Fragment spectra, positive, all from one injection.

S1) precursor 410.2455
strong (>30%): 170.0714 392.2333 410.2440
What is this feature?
C24H32N3O3+; most likely C24H31N3O3 as [M+H]+. No structure assigned. This scan alone may not settle the call. It comes off at 2920 s.

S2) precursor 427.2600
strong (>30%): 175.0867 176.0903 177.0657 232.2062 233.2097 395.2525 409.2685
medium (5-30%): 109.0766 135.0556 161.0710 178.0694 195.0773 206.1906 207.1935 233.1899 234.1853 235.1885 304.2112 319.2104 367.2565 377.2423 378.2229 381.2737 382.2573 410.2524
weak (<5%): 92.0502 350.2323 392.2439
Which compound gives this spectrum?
Ion formula probably C25H35N2O4+. This scan alone may not settle the call. It comes off at 2969 s.

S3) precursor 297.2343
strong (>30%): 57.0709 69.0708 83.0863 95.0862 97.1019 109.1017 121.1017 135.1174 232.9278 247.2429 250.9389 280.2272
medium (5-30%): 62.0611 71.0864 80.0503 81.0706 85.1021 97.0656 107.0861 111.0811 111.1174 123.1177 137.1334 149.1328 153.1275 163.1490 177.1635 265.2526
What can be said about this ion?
Low-mass fragments fit 135.1174 C10H15+, 121.1017 C9H13+, 97.1019 C7H13+, 83.0863 C6H11+, 69.0708 C5H9+. It comes off at 2987 s.

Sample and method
Organism or sample type: Streptomyces coelicolor
MS platform: Diones UltiMate 3000
Preparation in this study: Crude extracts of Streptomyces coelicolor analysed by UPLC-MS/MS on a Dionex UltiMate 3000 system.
Study: Streptomyces data August 2019
Tags: Streptomyces
